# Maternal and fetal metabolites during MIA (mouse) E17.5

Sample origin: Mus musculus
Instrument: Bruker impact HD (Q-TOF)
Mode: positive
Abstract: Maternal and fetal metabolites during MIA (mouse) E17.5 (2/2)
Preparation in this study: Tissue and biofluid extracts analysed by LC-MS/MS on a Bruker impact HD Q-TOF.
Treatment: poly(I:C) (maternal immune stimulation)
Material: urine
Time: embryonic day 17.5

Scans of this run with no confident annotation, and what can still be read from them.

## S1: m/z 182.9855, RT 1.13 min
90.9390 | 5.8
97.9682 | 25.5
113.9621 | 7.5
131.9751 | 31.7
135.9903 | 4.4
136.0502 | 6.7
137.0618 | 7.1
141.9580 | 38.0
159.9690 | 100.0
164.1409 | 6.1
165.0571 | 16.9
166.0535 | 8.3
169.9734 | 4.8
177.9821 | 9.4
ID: Likely inorganic or metal-containing ion. Estimated probability 0.80.

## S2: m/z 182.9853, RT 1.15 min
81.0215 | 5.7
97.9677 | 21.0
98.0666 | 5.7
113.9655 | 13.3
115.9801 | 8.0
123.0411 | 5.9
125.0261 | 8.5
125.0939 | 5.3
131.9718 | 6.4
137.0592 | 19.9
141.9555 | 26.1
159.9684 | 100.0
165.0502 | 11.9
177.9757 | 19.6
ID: Likely inorganic or metal-containing ion. Estimated probability 0.80.

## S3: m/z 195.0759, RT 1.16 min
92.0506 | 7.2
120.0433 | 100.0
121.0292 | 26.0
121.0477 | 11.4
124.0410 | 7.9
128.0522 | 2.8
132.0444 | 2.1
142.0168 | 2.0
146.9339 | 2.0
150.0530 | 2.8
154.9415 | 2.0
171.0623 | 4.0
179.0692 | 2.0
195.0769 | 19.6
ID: Mass differences fit C2H5NO2 to 120.0433. Tentative formulas, best first: C9H11N2O3+ (score 0.78, explains 48%). If right, neutral C9H10N2O3, [M+H]+. If C9H11N2O3+: peaks explained: 121.0292 C7H5O2+, 120.0433 C7H6NO+, 92.0506 C6H6N+.

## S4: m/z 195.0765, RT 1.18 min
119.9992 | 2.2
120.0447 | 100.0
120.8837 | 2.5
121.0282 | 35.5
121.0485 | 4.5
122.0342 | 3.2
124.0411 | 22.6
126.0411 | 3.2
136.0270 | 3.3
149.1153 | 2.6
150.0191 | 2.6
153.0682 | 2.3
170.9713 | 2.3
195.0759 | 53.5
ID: Mass differences fit C2H5NO2 to 120.0447. Tentative formulas, best first: C9H11N2O3+ (score 0.93, explains 45%). If right, neutral C9H10N2O3, [M+H]+. If C9H11N2O3+: fragments: 121.0282 C7H5O2+, 120.0447 C7H6NO+.

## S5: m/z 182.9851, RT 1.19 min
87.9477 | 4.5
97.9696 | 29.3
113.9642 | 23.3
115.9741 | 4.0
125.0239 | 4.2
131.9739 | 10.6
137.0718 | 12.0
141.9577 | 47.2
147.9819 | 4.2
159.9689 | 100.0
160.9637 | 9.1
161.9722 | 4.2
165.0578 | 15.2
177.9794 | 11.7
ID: Likely inorganic or metal-containing ion. Estimated probability 0.80.

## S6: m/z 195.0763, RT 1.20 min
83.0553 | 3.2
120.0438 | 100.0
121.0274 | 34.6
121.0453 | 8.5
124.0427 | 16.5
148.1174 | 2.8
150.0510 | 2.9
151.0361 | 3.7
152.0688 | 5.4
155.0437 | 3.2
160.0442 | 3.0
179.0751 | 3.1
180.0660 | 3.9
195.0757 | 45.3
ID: Mass differences fit C2H5NO2 to 120.0438. Tentative formulas, best first: C9H11N2O3+ (score 0.91, explains 47%). If right, neutral C9H10N2O3, [M+H]+. If C9H11N2O3+: fragments: 121.0274 C7H5O2+, 120.0438 C7H6NO+.

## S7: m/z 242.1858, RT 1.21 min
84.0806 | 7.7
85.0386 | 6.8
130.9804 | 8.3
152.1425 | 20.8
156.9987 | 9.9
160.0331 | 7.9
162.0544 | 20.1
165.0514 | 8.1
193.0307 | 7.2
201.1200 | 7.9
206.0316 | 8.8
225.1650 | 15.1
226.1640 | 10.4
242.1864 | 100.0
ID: Tentative composition C12H24N3O2+. This scan alone may not settle the call.

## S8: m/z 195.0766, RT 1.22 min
89.0586 | 2.1
120.0442 | 100.0 [C7H6NO+ (C2H5NO2 lost)]
121.0294 | 25.9 [C7H5O2+ (C2H6N2O lost)]
124.0429 | 7.6
125.0388 | 2.2
152.0750 | 2.1
178.0636 | 2.3
178.0927 | 2.1
195.0770 | 32.3 [C9H11N2O3+ precursor]
ID: Tentative composition C9H11N2O3+. The call may need more than this one scan. Estimated probability 0.53.
Chance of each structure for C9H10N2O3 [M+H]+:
- 0.27 4-Aminohippuric acid, Nc1ccc(C(=O)NCC(=O)O)cc1
- 0.73 none of these

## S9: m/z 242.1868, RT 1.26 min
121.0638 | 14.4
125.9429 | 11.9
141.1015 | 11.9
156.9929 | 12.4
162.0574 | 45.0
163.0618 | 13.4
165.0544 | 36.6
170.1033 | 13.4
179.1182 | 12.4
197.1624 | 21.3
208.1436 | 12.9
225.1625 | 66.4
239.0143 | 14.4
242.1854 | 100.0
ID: Tentative composition C12H24N3O2+. This scan alone may not settle the call.

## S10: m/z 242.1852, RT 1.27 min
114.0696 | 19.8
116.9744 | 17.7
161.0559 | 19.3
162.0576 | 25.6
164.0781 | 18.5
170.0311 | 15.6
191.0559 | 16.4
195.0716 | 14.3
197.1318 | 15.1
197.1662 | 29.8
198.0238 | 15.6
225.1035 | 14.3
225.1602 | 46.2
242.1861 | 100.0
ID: Tentative composition C12H24N3O2+. This scan alone may not settle the call.

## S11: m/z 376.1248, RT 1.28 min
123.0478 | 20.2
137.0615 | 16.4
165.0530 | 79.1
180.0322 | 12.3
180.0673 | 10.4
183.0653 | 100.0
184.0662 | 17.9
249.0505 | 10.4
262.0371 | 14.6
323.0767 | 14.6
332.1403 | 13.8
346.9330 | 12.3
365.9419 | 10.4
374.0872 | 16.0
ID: Tentative composition C15H22NO10+. This scan alone may not settle the call.

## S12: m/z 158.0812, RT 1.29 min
76.0421 | 4.0
83.0496 | 100.0 [C5H7O+ (C2H5NO2 lost)]
84.0433 | 6.5 [C4H6NO+ (C3H6O2 lost)]
84.0551 | 6.5
85.0617 | 5.6
97.0648 | 5.9 [C6H9O+ (CH3NO2 lost)]
106.9928 | 5.4
116.9785 | 4.6
136.9307 | 4.6
141.0292 | 6.2
158.0804 | 10.2 [C7H12NO3+ precursor]
ID: Tentative composition C7H12NO3+. This scan alone may not settle the call. Estimated probability 0.89.

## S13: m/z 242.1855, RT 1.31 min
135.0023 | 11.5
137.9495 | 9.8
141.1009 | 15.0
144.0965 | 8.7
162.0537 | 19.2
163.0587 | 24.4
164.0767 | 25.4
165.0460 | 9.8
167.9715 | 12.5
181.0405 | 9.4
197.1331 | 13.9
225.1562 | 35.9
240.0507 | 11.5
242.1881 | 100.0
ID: Tentative composition C12H24N3O2+. This scan alone may not settle the call.

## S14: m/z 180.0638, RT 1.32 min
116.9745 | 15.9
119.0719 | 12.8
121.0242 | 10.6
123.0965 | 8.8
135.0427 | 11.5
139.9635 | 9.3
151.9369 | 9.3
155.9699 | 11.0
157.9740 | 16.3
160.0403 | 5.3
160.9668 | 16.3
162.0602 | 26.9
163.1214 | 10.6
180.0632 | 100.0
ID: Tentative composition C7H11NNaO3+. This ion alone may not settle the call.

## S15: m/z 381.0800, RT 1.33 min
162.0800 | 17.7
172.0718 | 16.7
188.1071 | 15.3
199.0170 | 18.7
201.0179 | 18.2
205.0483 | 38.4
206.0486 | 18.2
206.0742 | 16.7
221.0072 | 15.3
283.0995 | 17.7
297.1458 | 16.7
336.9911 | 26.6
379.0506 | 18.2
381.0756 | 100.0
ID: Mass differences fit C6H8O6 to 205.0483, C6H12O6 to 201.0179.

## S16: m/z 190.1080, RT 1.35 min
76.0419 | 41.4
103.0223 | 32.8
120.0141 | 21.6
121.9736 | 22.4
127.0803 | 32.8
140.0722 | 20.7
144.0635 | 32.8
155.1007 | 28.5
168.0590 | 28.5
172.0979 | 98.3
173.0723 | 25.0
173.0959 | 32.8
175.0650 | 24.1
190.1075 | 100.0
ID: Tentative composition C8H16NO4+.

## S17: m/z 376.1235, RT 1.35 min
133.0558 | 5.5
137.0591 | 13.9 [C8H9O2+]
159.0303 | 5.3
165.0545 | 40.3 [C9H9O3+]
183.0649 | 100.0 [C9H11O4+]
184.0666 | 9.9
186.1140 | 6.7 [C9H16NO3+]
189.0524 | 7.2
207.0630 | 9.3
244.1066 | 6.2
320.9739 | 5.6
349.0764 | 6.9
374.1075 | 7.4
376.1279 | 9.0 [C15H22NO10+ precursor]
ID: Tentative composition C15H22NO10+. Estimated probability 0.79.

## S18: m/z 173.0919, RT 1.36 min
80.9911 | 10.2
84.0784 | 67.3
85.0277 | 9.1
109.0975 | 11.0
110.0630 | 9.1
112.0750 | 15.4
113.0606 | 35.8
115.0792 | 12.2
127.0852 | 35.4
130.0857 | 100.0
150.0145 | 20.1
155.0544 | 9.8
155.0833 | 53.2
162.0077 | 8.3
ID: Ion C7H13N2O3+, likely [M+H]+ of C7H12N2O3; structure open.

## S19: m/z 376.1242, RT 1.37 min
88.0381 | 6.2
115.0723 | 6.2
126.0551 | 4.5
130.0868 | 5.4
137.0582 | 7.1
148.0697 | 5.8
159.0326 | 10.2
160.0688 | 4.5
165.0530 | 30.0
183.0654 | 100.0 [C9H11O4+]
200.0834 | 4.7
335.0577 | 5.1
358.1188 | 6.0
376.1228 | 13.4 [C15H22NO10+ precursor]
ID: Tentative composition C15H22NO10+. Estimated probability 0.65.

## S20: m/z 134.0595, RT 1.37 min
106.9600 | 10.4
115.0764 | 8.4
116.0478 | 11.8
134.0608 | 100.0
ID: Ion formula C8H8NO+; adduct and structure open. This scan alone may not settle the call.

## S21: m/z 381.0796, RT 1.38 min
136.0677 | 6.4
167.0390 | 6.6
199.0190 | 6.9
202.0512 | 6.9
205.0460 | 62.9 [C9H10NaO4+]
206.0435 | 7.1
211.1559 | 5.7
233.9855 | 5.3
239.0246 | 10.1
252.0668 | 6.0
333.9968 | 5.9
340.1909 | 5.3
368.0021 | 5.3
381.0776 | 100.0 [C15H18NaO10+ precursor]
ID: Tentative composition C15H18NaO10+. This ion alone may not settle the call. Estimated probability 0.76.

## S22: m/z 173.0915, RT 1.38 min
83.0203 | 5.7
84.0794 | 28.2 [C5H10N+ (C2H3NO3 lost)]
84.9604 | 6.8
95.0539 | 6.8
112.0804 | 10.0
113.0613 | 9.8
116.0801 | 8.4
126.0904 | 9.2
130.0872 | 32.0 [C6H12NO2+ (HNCO lost)]
155.0810 | 100.0 [C7H11N2O2+ (H2O lost)]
156.0129 | 5.4
156.0861 | 14.6
157.0740 | 4.9
ID: Ion C7H13N2O3+, likely [M+H]+ of C7H12N2O3; structure open. Estimated probability 0.86.

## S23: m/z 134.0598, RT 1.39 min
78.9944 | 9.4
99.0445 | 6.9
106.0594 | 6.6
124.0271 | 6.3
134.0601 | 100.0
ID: Tentative composition C8H8NO+.

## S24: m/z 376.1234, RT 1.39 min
123.0436 | 13.7 [C7H7O2+]
128.9592 | 5.6
137.0589 | 8.2 [C8H9O2+]
165.0537 | 67.0 [C9H9O3+]
168.0624 | 5.3
173.1204 | 5.3
183.0647 | 100.0 [C9H11O4+]
184.0686 | 8.2
185.0629 | 7.6
200.1010 | 6.2
205.0957 | 9.5
249.0759 | 11.7 [C13H13O5+]
305.9977 | 6.2
376.1236 | 15.3 [C15H22NO10+ precursor]
ID: Tentative composition C15H22NO10+. This scan alone may not settle the call. Estimated probability 0.78.

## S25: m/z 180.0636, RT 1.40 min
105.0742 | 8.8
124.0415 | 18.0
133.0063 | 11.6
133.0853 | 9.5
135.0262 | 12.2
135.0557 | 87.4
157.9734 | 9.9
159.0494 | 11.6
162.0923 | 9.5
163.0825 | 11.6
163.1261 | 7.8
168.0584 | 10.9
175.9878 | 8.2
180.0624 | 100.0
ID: Ion formula C7H11NNaO3+; adduct and structure open. This ion alone may not settle the call. Much of the strong signal is not assigned to this ion.

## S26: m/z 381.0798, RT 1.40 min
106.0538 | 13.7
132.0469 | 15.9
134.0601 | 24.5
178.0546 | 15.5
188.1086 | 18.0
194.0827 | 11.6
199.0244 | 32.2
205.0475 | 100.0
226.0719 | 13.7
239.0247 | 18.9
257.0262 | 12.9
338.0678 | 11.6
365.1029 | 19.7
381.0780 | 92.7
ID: Tentative composition C15H18NaO10+. This ion alone may not settle the call.

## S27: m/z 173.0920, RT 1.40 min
84.0811 | 100.0 [C5H10N+ (C2H3NO3 lost)]
84.9599 | 30.6
92.0460 | 8.9
108.9905 | 8.0
109.0638 | 8.0
112.0773 | 13.6
113.0781 | 8.3
118.0421 | 9.3
130.0856 | 21.3 [C6H12NO2+ (HNCO lost)]
131.0881 | 13.9
132.0891 | 9.9
150.0157 | 11.7
155.0815 | 73.1 [C7H11N2O2+ (H2O lost)]
156.0965 | 9.9
ID: Ion C7H13N2O3+, likely [M+H]+ of C7H12N2O3; structure open. Estimated probability 0.86.
Chance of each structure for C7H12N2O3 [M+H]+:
- 0.06 5-[(2R,3S)-3-hydroxybutan-2-yl]imidazolidine-2,4-dione, CC(O)C(C)C1NC(=O)NC1=O
- 0.06 5-(4-hydroxybutyl)hydantoin, O=C1NC(=O)C(CCCCO)N1
- 0.88 none of these

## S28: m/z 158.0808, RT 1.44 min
76.0392 | 10.9 [C2H6NO2+ (C5H6O lost)]
83.0251 | 4.6
83.0493 | 100.0 [C5H7O+ (C2H5NO2 lost)]
84.0525 | 4.2
85.0663 | 22.1
97.9708 | 5.5
100.0733 | 4.7
106.9935 | 3.3
114.9668 | 6.0
139.0085 | 5.3
140.0749 | 4.4
152.9978 | 4.7
156.0540 | 5.7
158.0809 | 42.0 [C7H12NO3+ precursor]
ID: Ion C7H12NO3+, likely [M+H]+ of C7H11NO3; structure open. This scan alone may not settle the call. Estimated probability 0.85.
Chance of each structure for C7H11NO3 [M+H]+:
- 0.14 Tiglylglycine, CC=C(C)C(=O)NCC(=O)O
- 0.03 CC(C)=CC(=O)NCC(=O)O
- 0.83 none of these

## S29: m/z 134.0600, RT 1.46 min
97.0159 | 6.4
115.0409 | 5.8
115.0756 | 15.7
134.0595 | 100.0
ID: Ion formula C8H8NO+; adduct and structure open. This scan alone may not settle the call.
